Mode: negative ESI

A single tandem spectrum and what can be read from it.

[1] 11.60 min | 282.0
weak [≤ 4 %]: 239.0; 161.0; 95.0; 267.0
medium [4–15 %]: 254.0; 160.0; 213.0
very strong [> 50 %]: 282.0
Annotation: [M-H]- of C13H11Cl2NO2; probably Procymidone, CC12CC1(C)C(=O)N(c1cc(Cl)cc(Cl)c1)C2=O or a near isomer. Estimated probability 0.80.
